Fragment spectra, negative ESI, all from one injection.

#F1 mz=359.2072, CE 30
MINOR (below 25%): 223.949; 105.879; 215.814 | MAJOR (above 25% of base peak): 59.014 [C2H3O2-]; 61.988
Interpretation: Tentative composition C18H31O7-. Estimated probability 0.72. The spectrum may be mixed. Retention time: 0.6 min.

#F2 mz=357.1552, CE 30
MAJOR (above 25% of base peak): 59.014 [C2H3O2-]; 87.009 [C3H3O3-]; 155.989; 256.824; 246.772; 209.943; 164.033; 56.070
Interpretation: Composition C17H25O8-; not identified further. This scan alone may not settle the call. Estimated probability 0.94. The spectrum may be mixed. Retention time: 0.6 min.

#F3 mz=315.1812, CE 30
MINOR (below 25%): 315.183 [precursor]; 265.060; 161.922 | MAJOR (above 25% of base peak): 59.014 [C2H3O2-]
Interpretation: Tentative composition C16H27O6-. Estimated probability 0.88. The spectrum may be mixed. Retention time: 0.6 min.

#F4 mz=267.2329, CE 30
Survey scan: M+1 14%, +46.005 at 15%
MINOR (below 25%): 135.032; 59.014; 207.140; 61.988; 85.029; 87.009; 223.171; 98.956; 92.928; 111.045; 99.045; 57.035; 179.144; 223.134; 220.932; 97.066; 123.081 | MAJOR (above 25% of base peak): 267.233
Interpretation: Composition C17H31O2-; not identified further. This scan alone may not settle the call. Retention time: 0.6 min.

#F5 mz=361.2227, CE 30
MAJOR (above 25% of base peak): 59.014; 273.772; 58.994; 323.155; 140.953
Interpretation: Tentative composition C18H33O7-. Much of the strong signal is not assigned to this ion. The spectrum may be mixed. Retention time: 0.6 min.

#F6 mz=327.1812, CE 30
MAJOR (above 25% of base peak): 59.014 [C2H3O2-]; 309.242; 293.198
Interpretation: Tentative composition C17H27O6-. Estimated probability 0.64. The spectrum may be mixed. Retention time: 0.6 min.

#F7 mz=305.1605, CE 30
MAJOR (above 25% of base peak): 59.014 [C2H3O2-]; 113.061 [C6H9O2- (C8H16O5 lost)]; 61.988; 71.998; 81.001
Interpretation: Tentative composition C14H25O7-. This scan alone may not settle the call. Estimated probability 0.69. The spectrum may be mixed. Retention time: 0.6 min.

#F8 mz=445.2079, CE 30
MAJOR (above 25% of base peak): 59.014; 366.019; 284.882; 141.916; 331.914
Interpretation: Tentative composition C21H33O10-. This scan alone may not settle the call. Much of the strong signal is not assigned to this ion. The spectrum may be mixed. Retention time: 0.6 min.

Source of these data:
Mass spectrometer: Thermo Orbitrap ID-X Tribrid
Method: negative mode lipidomics, C18
Run type: pooled QC
Sample: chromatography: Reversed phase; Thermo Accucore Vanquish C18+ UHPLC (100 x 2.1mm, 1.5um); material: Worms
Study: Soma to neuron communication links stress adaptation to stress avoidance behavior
